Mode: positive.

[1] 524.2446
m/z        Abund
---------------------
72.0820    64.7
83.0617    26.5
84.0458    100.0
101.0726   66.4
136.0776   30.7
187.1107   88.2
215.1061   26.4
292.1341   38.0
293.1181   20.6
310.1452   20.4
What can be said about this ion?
Small ions: 72.0820 C4H10N+. No formula scored well. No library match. tR 203 s.

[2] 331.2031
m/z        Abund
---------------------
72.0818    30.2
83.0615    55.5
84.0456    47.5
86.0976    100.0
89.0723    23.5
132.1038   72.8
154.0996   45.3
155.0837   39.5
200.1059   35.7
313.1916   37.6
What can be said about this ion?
Losses from the precursor: H2O to 313.1916. Small ions: 86.0976 C5H12N+, 84.0456 C4H6NO+, 83.0615 C4H7N2+, 72.0818 C4H10N+. Often a marker: 86.0976 (leucine or isoleucine immonium), 84.0456 (glutamate or glutamine fragment); isomers are possible. No formula scored well. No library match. tR 193 s.

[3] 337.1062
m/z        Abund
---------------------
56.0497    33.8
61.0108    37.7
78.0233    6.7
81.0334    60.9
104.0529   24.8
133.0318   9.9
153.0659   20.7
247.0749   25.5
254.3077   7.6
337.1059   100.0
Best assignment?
Small ions: 56.0497 C3H6N+. Ranked ion formulas (unconfirmed): C12H21N2O7S+ (score 0.19, explains 78%). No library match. tR 74 s.

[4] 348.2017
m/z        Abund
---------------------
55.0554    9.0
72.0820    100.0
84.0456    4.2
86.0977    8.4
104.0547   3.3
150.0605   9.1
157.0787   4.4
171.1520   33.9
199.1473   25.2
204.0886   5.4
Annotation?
Small ions: 72.0820 C4H10N+, 55.0554 C4H7+. No formula scored well. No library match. tR 215 s.

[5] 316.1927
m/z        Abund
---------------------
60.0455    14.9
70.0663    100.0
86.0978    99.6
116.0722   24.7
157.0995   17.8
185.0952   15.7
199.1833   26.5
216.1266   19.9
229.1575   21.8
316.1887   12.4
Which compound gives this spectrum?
Small ions: 70.0663 C4H8N+, 60.0455 C2H6NO+. Often a marker: 70.0663 (proline immonium); isomers are possible. No formula scored well. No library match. tR 210 s.

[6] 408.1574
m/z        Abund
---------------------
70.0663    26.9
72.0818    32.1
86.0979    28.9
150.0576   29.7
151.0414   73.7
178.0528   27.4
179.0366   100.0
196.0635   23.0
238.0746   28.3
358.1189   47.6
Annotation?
Small ions: 72.0818 C4H10N+, 70.0663 C4H8N+. Often a marker: 70.0663 (proline immonium); isomers are possible. No formula scored well. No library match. tR 204 s.

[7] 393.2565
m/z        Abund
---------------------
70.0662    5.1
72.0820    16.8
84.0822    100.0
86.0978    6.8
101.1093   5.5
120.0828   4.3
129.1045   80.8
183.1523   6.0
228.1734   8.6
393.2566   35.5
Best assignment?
Small ions: 72.0820 C4H10N+, 70.0662 C4H8N+. No formula scored well. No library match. tR 205 s.

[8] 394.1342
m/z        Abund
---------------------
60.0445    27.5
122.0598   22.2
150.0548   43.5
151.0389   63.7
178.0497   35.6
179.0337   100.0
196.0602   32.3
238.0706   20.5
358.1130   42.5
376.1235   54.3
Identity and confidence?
Tentatively CC(=O)NC1C(O)CC(O)(C(=O)O)OC1C(OC(C)=O)C(O)COC(C)=O or a related isomer (C15H23NO11, [M+H]+). Confidence 0.51. tR 95 s.
Ranked candidates for C15H23NO11 [M+H]+: CC(=O)NC1C(O)CC(O)(C(=O)O)OC1C(OC(C)=O)C(O)COC(C)=O (35%); CC(=O)NC1C(O)CC(O)(C(=O)O)OC1C(O)C(COC(C)=O)OC(C)=O (14%); CC(=O)NC(C(O)CC(=O)C(=O)O)C(O)C(OC(C)=O)C(O)COC(C)=O (6%); CC(=O)NC(C(O)CC(=O)C(=O)O)C(O)C(O)C(COC(C)=O)OC(C)=O (4%); other (41%)
Assigned peaks: 60.0445 C2H6NO+; 122.0598 C7H8NO+; 150.0548 C8H8NO2+; 151.0389 C8H7O3+; 178.0497 C9H8NO3+; 179.0337 C9H7O4+; 196.0602 C9H10NO4+; 358.1130 C15H20NO9+; 376.1235 C15H22NO10+

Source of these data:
Source: Mus musculus
Instrument: Q Exactive
Study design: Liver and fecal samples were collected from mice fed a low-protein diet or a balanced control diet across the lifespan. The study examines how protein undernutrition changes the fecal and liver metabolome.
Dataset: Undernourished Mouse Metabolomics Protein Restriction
